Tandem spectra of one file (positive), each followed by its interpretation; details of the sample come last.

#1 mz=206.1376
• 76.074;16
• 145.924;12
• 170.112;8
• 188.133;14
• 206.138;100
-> [M+H]+ of C9H19NO4; a weak lead is Dexpanthenol, CC(C)(CO)C(O)C(=O)NCCCO or something close to it. RT 7.1 min.

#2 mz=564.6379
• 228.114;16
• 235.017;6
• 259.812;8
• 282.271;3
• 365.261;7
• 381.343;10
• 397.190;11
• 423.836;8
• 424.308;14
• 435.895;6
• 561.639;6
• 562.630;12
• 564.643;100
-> Tentative composition C39H82N+. This scan alone may not settle the call. RT 8.2 min.

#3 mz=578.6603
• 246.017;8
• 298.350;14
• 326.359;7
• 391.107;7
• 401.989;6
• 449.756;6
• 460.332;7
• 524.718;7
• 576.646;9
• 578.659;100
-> Tentative composition C40H84N+. RT 7.5 min.

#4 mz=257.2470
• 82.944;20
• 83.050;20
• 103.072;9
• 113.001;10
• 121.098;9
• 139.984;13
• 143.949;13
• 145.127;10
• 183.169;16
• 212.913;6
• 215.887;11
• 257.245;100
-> Tentative composition C16H33O2+. This scan alone may not settle the call. RT 7.6 min.

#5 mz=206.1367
• 80.944;2
• 177.074;12
• 188.126;22 C9H18NO3+ (H2O lost)
• 206.138;100 C9H20NO4+ (precursor)
-> Likely formula C9H19NO4 ([M+H]+, ion C9H20NO4+). This scan alone may not settle the call. RT 7.4 min.
Chance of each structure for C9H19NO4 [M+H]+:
Dexpanthenol, CC(C)(CO)C(O)C(=O)NCCCO: 0.27
something else: 0.73

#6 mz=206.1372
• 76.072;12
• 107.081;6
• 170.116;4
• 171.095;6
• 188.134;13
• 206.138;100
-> Ion formula C9H20NO4+; adduct and structure open. This scan alone may not settle the call. RT 7.9 min.

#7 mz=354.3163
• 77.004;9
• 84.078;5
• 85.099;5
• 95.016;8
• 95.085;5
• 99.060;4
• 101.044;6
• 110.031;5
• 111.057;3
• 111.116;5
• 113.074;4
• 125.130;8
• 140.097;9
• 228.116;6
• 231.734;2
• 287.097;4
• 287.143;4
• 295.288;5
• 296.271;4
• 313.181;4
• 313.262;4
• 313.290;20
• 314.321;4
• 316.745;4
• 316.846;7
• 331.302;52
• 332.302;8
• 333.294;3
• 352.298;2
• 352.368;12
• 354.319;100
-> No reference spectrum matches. Formula: undetermined. Low-mass fragments fit 125.130 C9H17+, 111.116 C8H15+, 111.057 C5H7N2O+. RT 7.4 min.

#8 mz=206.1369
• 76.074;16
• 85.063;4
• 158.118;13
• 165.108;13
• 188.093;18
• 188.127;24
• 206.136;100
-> Tentative composition C9H20NO4+. RT 7.1 min.

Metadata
Acquired on: maXis
Sample metadata: run type: blank
Data set: skin swabs
Repository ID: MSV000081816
